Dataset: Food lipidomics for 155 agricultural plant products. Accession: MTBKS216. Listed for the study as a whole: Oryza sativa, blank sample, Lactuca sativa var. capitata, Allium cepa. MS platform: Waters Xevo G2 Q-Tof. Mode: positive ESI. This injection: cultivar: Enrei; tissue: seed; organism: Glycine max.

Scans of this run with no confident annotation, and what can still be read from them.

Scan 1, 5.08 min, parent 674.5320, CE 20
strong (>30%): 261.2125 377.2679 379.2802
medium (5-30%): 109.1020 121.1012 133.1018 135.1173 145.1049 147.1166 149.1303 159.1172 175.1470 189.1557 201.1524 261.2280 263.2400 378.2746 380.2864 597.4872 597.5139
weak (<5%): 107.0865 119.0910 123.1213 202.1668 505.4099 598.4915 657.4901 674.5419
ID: Ion formula C41H72NO6+; adduct and structure open. This scan alone may not settle the call. Much of the strong signal is not assigned to this ion.

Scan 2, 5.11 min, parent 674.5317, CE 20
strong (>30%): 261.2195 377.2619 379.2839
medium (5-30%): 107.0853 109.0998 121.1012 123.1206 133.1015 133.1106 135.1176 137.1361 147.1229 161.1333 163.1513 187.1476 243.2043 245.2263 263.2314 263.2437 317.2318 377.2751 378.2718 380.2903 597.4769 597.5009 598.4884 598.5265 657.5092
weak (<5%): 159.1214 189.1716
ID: Best ion formula, uncertain: C41H72NO6+.
Fragment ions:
- m/z 107.0853 C8H11+
- m/z 121.1012 C9H13+
- m/z 133.1015 C10H13+
- m/z 135.1176 C10H15+
- m/z 161.1333 C12H17+
- m/z 187.1476 C14H19+
- m/z 245.2263 C18H29+
- m/z 317.2318 C17H33O5+
- m/z 379.2839 C23H39O4+
- m/z 380.2903 C23H40O4+•
- m/z 597.4769 C38H63NO4+•
- m/z 657.5092 C41H69O6+

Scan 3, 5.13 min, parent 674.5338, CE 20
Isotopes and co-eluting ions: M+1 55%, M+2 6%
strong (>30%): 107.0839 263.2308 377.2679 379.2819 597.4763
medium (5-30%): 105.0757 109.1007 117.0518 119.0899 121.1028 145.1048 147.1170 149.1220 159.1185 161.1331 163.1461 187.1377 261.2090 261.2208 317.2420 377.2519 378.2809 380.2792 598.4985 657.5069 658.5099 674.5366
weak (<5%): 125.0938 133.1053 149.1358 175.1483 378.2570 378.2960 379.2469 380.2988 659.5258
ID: Best ion formula, uncertain: C41H72NO6+.
Fragment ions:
- m/z 109.1007 C8H13+
- m/z 147.1170 C11H15+
- m/z 161.1331 C12H17+
- m/z 175.1483 C13H19+
- m/z 261.2208 C18H29O+
- m/z 377.2679 C23H37O4+
- m/z 379.2469 C22H35O5+
- m/z 379.2819 C23H39O4+
- m/z 380.2792 C22H38NO4+
- m/z 380.2988 C19H42NO6+
- m/z 597.4763 C38H63NO4+•
- m/z 598.4985 C39H66O4+•
- m/z 657.5069 C41H69O6+
- m/z 674.5366 precursor

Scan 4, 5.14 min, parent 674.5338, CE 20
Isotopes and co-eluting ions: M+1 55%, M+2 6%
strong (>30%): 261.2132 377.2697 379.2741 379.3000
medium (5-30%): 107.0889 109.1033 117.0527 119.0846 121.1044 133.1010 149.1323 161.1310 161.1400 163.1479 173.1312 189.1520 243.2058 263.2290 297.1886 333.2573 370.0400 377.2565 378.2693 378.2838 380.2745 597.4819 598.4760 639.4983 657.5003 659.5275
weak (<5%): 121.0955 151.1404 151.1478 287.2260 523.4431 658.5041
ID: Best ion formula, uncertain: C41H72NO6+.
Fragment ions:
- m/z 119.0846 C9H11+
- m/z 133.1010 C10H13+
- m/z 149.1323 C11H17+
- m/z 151.1478 C11H19+
- m/z 163.1479 C12H19+
- m/z 189.1520 C13H19N+•
- m/z 333.2573 C25H33+
- m/z 377.2565 C22H35NO4+•
- m/z 377.2697 C23H37O4+
- m/z 378.2838 C19H40NO6+
- m/z 379.2741 C22H37NO4+•
- m/z 639.4983 C41H67O5+
- m/z 658.5041 C40H68NO6+

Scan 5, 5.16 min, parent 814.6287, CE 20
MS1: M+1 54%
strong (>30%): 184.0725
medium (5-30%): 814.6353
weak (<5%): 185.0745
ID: Likely formula C46H88NO8P ([M+H]+, ion C46H89NO8P+). Likely class: Glycerophospholipids.
Fragment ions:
- m/z 184.0725 C5H15NO4P+
- m/z 814.6353 precursor

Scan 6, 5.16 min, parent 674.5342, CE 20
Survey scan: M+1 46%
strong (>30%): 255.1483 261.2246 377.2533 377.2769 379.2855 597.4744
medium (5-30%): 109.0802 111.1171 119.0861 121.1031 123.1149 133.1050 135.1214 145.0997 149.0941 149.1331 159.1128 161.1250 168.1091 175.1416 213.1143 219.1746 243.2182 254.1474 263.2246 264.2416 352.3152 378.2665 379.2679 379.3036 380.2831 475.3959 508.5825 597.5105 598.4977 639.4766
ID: Ion formula C41H72NO6+; adduct and structure open. This scan alone may not settle the call.

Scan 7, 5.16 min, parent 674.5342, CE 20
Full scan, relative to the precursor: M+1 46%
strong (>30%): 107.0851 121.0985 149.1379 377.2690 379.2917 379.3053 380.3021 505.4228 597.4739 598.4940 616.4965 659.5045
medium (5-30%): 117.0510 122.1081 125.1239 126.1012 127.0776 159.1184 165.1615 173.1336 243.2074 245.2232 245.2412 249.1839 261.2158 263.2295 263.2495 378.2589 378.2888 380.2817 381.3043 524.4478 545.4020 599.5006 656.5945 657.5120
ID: Best ion formula, uncertain: C41H72NO6+.
Fragment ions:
- m/z 107.0851 C8H11+
- m/z 249.1839 C16H25O2+
- m/z 377.2690 C23H37O4+
- m/z 379.3053 C20H43O6+
- m/z 380.2817 C22H38NO4+
- m/z 380.3021 C19H42NO6+
- m/z 505.4228 C32H57O4+
- m/z 524.4478 C35H58NO2+
- m/z 597.4739 C38H63NO4+•
- m/z 598.4940 C39H66O4+•
- m/z 599.5006 C39H67O4+
- m/z 616.4965 C38H66NO5+
- m/z 657.5120 C41H69O6+

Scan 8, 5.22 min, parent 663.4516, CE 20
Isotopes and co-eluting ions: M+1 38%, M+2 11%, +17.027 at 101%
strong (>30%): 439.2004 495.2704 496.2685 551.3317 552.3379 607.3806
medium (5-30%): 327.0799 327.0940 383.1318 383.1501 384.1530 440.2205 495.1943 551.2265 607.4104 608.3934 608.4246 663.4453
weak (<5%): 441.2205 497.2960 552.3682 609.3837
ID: Ion formula C42H64O4P+; adduct and structure open. This scan alone may not settle the call.

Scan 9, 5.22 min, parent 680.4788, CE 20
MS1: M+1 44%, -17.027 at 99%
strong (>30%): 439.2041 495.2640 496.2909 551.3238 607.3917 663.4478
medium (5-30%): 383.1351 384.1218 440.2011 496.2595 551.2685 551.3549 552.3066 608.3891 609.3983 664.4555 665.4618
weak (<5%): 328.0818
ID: Ion formula C42H67NO4P+; adduct and structure open. Another ion of the same compound would help confirm this.

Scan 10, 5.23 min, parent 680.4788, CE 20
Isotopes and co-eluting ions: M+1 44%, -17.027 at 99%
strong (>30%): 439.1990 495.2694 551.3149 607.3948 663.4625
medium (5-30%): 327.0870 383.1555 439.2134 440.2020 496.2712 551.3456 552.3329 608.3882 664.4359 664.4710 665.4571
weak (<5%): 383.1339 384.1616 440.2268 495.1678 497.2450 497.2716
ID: Ion formula C42H67NO4P+; adduct and structure open. Another ion of the same compound would help confirm this.

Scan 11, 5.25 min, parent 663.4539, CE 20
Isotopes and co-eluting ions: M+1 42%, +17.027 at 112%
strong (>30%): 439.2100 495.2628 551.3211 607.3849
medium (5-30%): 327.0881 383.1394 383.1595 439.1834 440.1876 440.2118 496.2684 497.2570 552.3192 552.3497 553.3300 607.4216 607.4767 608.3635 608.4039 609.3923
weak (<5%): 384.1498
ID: Ion formula C42H64O4P+; adduct and structure open. This scan alone may not settle the call. Much of the strong signal is not assigned to this ion.

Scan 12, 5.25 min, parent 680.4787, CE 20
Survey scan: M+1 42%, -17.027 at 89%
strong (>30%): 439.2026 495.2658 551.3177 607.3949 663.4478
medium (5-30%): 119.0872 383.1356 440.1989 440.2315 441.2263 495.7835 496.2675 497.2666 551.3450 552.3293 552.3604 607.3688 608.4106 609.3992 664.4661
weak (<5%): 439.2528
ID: Ion formula C42H67NO4P+; adduct and structure open. Another ion of the same compound would help confirm this.

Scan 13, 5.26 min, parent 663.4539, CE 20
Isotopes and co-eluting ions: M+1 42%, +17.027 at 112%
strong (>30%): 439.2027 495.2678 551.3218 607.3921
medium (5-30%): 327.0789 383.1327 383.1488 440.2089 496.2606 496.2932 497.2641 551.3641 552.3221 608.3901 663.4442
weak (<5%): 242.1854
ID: [M+H]+ of C42H63O4P, probably Tris(2,4-di-tert-butylphenyl)phosphate, CC(C)(C)c1ccc(OP(=O)(Oc2ccc(C(C)(C)C)cc2C(C)(C)C)Oc2ccc(C(C)(C)C)cc2C(C)(C)C)c(C(C)(C)C)c1. Likely class: Organic phosphoric acids and derivatives.
Fragment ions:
- m/z 439.2027 C26H32O4P+
- m/z 495.2678 C30H40O4P+
- m/z 551.3641 C35H52O3P+
- m/z 607.3921 C38H56O4P+
Ranked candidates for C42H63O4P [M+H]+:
- Tris(2,4-di-tert-butylphenyl)phosphate, CC(C)(C)c1ccc(OP(=O)(Oc2ccc(C(C)(C)C)cc2C(C)(C)C)Oc2ccc(C(C)(C)C)cc2C(C)(C)C)c(C(C)(C)C)c1 (82%)
- not listed (18%)

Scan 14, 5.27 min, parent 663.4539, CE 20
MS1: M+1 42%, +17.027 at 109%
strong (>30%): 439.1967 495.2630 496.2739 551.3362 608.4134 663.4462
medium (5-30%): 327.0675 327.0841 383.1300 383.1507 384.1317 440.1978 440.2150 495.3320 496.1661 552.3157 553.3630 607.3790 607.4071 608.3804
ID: Ion formula C42H64O4P+; adduct and structure open. This scan alone may not settle the call.

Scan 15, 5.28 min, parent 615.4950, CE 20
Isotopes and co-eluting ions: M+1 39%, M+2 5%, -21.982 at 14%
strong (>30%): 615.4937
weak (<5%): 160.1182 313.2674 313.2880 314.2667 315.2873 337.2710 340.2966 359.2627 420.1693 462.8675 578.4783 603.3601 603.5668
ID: Ion formula C37H68NaO5+; adduct and structure open. Another ion of the same compound would help confirm this.

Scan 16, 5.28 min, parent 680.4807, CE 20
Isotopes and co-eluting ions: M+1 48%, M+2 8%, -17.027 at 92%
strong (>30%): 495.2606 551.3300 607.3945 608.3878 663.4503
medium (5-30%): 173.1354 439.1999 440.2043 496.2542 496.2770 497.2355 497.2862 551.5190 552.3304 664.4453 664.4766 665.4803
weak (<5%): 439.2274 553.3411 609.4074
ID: Best ion formula, uncertain: C42H67NO4P+. Another ion of the same compound would help confirm this.
Fragment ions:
- m/z 551.3300 C34H48O4P+
- m/z 551.5190 C39H67O+
- m/z 553.3411 C34H50O4P+
- m/z 607.3945 C38H56O4P+
- m/z 608.3878 C37H55NO4P+
- m/z 609.4074 C38H58O4P+
- m/z 663.4503 C42H64O4P+
- m/z 664.4453 C41H63NO4P+
